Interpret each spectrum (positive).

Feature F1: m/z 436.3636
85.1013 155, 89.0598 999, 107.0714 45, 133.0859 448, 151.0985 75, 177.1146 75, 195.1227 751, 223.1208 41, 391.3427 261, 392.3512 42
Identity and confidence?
Ion C23H50NO6+, likely [M+NH4]+ of C23H46O6; structure open. Elutes at 350 s.
Annotated peaks: 391.3427: C22H47O5+ (loss of CH3NO); 195.1227: C8H19O5+; 85.1013: C6H13+
Possible structures for C23H46O6 [M+NH4]+ (probability): CCCCCCCCCCCCCCOCCOCCOCCOCCOC=O (in silico) (14%); something else (86%)

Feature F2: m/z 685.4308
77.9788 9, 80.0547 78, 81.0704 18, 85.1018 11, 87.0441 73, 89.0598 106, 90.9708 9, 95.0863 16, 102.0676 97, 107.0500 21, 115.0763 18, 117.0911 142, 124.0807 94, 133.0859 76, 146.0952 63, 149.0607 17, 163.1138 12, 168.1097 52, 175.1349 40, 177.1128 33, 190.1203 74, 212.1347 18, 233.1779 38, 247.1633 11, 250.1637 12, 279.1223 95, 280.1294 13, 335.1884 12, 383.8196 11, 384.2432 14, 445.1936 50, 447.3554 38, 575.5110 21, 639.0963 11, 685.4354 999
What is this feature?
No confident formula. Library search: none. Elutes at 349 s.

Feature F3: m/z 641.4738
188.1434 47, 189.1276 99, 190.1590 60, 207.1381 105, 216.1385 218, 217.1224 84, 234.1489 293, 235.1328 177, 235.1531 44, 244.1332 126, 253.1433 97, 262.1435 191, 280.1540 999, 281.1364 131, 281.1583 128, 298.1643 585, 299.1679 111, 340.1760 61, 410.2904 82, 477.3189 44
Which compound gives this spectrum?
Ion formula probably C35H65N2O8+. Elutes at 354 s.
Annotated peaks: 477.3189: C23H45N2O8+; 410.2904: C23H40NO5+; 340.1760: C17H26NO6+; 298.1643: C15H24NO5+; 280.1540: C15H22NO4+; 262.1435: C15H20NO3+; 253.1433: C14H21O4+; 244.1332: C15H18NO2+; 235.1328: C14H19O3+; 234.1489: C14H20NO2+; 217.1224: C14H17O2+; 216.1385: C14H18NO+; 207.1381: C13H19O2+; 190.1590: C13H20N+; 189.1276: C13H17O+; 188.1434: C13H18N+

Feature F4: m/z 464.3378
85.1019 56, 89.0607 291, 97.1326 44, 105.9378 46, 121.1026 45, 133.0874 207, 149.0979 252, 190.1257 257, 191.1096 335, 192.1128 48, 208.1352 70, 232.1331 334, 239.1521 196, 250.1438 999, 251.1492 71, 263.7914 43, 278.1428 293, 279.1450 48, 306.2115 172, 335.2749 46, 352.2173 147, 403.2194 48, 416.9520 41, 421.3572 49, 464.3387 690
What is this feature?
Ion formula probably C27H46NO5+. A better scan would help confirm this. Elutes at 351 s.
Annotated peaks: 464.3387: C27H46NO5+ (precursor); 335.2749: C25H35+; 250.1438: C14H20NO3+; 239.1521: C13H21NO3+•; 232.1331: C14H18NO2+; 85.1019: C6H13+

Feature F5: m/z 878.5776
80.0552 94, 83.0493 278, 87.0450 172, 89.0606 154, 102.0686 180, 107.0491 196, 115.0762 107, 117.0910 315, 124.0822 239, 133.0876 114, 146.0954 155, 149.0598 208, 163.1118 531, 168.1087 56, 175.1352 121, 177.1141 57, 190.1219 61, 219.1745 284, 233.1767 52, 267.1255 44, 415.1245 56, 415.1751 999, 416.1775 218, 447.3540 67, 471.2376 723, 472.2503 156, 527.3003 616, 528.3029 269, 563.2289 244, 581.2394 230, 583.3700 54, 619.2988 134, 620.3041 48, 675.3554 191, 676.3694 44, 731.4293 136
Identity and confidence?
Ion C52H80NO10+, likely [M+NH4]+ of C52H76O10; structure open. A better scan would help confirm this. Elutes at 348 s.
Annotated peaks: 581.2394: C32H37O10+; 527.3003: C31H43O7+; 472.2503: C30H34NO4+; 471.2376: C27H35O7+; 415.1751: C23H27O7+; 219.1745: C15H23O+; 190.1219: C12H16NO+; 175.1352: C12H17N+•; 163.1118: C11H15O+; 149.0598: C9H9O2+; 117.0910: C6H13O2+; 115.0762: C6H11O2+; 107.0491: C7H7O+; 87.0450: C4H7O2+; 83.0493: C5H7O+

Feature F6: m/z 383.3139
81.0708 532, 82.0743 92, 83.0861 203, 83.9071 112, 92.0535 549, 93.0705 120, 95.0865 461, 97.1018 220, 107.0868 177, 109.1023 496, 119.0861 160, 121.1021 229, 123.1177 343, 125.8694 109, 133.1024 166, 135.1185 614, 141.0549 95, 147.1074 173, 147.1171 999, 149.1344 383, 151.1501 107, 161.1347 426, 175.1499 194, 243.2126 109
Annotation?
No confident formula. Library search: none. Elutes at 352 s.

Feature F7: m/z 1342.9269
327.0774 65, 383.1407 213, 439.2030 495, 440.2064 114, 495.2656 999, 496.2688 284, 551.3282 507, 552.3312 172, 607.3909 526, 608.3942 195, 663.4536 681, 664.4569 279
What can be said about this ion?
Ion formula probably C84H130NO8P2+. Another ion of the same compound would help confirm this. Much of the strong signal is not assigned to this ion. Elutes at 353 s.

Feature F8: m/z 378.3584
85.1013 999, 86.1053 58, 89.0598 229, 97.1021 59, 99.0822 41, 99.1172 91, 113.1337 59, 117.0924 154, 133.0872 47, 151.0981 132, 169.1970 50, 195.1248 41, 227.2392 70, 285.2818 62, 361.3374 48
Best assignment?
Ion formula probably C21H48NO4+. Another ion of the same compound would help confirm this. Elutes at 352 s.
Annotated peaks: 99.1172: C7H15+; 97.1021: C7H13+; 85.1013: C6H13+

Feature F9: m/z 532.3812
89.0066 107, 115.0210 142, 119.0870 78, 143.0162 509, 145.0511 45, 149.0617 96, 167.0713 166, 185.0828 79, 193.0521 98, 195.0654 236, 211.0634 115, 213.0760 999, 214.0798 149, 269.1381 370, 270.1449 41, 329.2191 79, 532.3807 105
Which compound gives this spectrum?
Ion formula probably C26H55NNaO8+. Another ion of the same compound would help confirm this. Elutes at 348 s.
Annotated peaks: 532.3807: C26H55NNaO8+ (precursor); 269.1381: C14H21O5+; 213.0760: C10H13O5+; 195.0654: C10H11O4+; 167.0713: C9H11O3+

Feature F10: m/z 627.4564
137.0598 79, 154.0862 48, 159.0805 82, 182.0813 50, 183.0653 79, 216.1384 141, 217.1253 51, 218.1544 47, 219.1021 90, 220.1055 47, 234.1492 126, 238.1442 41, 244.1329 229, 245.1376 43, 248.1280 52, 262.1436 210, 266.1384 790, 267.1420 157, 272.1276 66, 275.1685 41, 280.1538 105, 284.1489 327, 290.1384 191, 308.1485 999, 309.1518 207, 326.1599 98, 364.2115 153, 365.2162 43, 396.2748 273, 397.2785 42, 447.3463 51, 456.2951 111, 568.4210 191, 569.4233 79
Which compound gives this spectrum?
Ion formula probably C34H63N2O8+. Elutes at 350 s.
Annotated peaks: 568.4210: C32H58NO7+ (loss of C2H5NO); 456.2951: C24H42NO7+; 447.3463: C28H47O4+; 396.2748: C22H38NO5+; 326.1599: C16H24NO6+; 308.1485: C16H22NO5+; 290.1384: C16H20NO4+; 284.1489: C14H22NO5+; 280.1538: C15H22NO4+; 272.1276: C16H18NO3+; 266.1384: C14H20NO4+; 262.1436: C15H20NO3+; 248.1280: C14H18NO3+; 244.1329: C15H18NO2+; 238.1442: C13H20NO3+; 234.1492: C14H20NO2+; 219.1021: C13H15O3+; 218.1544: C14H20NO+; 216.1384: C14H18NO+; 183.0653: C9H11O4+; 182.0813: C9H12NO3+; 159.0805: C11H11O+; 154.0862: C8H12NO2+; 137.0598: C8H9O2+

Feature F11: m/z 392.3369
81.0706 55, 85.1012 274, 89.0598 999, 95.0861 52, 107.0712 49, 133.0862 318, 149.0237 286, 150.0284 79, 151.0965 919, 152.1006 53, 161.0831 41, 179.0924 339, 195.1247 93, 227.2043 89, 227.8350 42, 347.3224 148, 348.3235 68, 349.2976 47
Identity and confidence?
Ion formula probably C21H46NO5+. Elutes at 351 s.
Annotated peaks: 179.0924: C7H15O5+; 151.0965: C6H15O4+; 107.0712: C4H11O3+; 95.0861: C7H11+; 85.1012: C6H13+; 81.0706: C6H9+
Possible structures for C21H42O5 [M+NH4]+ (probability): CCCCCCCCCCCCCCOCCOCCOCCOC=O (in silico) (16%); something else (84%)

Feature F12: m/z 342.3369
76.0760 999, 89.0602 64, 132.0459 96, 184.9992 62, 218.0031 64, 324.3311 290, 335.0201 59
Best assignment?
[M+H]+ of C21H43NO2; a weak lead is NAE 19:0, CCCCCCCCCCCCCCCCCCC(=O)NCCO or something close to it. Elutes at 350 s.
Annotated peaks: 76.0760: C3H10NO+

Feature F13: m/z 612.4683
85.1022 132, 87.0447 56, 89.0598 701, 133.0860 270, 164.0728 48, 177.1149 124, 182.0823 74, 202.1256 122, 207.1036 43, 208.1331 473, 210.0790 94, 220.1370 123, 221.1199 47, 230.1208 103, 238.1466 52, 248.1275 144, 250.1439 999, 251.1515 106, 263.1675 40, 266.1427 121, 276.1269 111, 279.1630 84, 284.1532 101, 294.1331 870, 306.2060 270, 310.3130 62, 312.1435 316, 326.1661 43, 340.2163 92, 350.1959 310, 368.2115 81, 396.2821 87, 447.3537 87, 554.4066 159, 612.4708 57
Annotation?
Ion formula probably C31H66NO10+. Elutes at 348 s.
Annotated peaks: 612.4708: C31H66NO10+ (precursor); 306.2060: C18H28NO3+; 251.1515: C14H21NO3+•; 250.1439: C14H20NO3+; 248.1275: C14H18NO3+; 208.1331: C12H18NO2+; 182.0823: C9H12NO3+; 177.1149: C11H15NO+•; 133.0860: C6H13O3+; 89.0598: C4H9O2+; 87.0447: C4H7O2+; 85.1022: C6H13+

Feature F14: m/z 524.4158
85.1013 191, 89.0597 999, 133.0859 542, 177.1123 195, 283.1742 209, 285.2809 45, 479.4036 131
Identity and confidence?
Ion C27H58NO8+, likely [M+NH4]+ of C27H54O8; structure open. Elutes at 349 s.
Annotated peaks: 283.1742: C12H27O7+; 85.1013: C6H13+

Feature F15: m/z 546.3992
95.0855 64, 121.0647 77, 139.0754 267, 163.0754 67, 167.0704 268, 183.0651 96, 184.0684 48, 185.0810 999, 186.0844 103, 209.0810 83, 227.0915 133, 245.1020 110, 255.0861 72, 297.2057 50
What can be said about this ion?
Ion formula probably C27H57NNaO8+. Another ion of the same compound would help confirm this. Elutes at 351 s.
Annotated peaks: 297.2057: C17H29O4+; 245.1020: C11H17O6+; 227.0915: C11H15O5+; 209.0810: C11H13O4+; 185.0810: C9H13O4+; 183.0651: C9H11O4+; 167.0704: C9H11O3+; 163.0754: C10H11O2+; 139.0754: C8H11O2+; 121.0647: C8H9O+; 95.0855: C7H11+

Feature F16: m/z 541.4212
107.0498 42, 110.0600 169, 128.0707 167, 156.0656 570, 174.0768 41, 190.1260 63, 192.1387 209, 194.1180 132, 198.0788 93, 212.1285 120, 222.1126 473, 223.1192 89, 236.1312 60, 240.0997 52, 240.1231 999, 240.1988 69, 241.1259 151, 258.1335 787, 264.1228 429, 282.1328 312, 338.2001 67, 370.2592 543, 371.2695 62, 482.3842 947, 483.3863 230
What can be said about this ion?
Ranked ion formulas (unconfirmed): C30H57N2O6+ 0.83. Assuming C30H57N2O6+: fragment formulas: 482.3842 C28H52NO5+, 370.2592 C20H36NO5+, 282.1328 C14H20NO5+, 264.1228 C14H18NO4+, 258.1335 C12H20NO5+, 240.1231 C12H18NO4+, 223.1192 C9H19O6+, 222.1126 C12H16NO3+, 212.1285 C11H18NO3+, 194.1180 C11H16NO2+, 192.1387 C12H18NO+, 174.0768 C7H12NO4+, 156.0656 C7H10NO3+, 128.0707 C6H10NO2+, 110.0600 C6H8NO+, 107.0498 C7H7O+. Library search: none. Elutes at 352 s.

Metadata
Organism or sample type: Zea mays with Bacillus subtilis
MS platform: Q-Exactive
Preparation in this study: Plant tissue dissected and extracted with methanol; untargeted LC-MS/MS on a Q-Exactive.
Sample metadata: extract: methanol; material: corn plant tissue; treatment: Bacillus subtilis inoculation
Study: Corn-Bacillus Interaction V
Tags: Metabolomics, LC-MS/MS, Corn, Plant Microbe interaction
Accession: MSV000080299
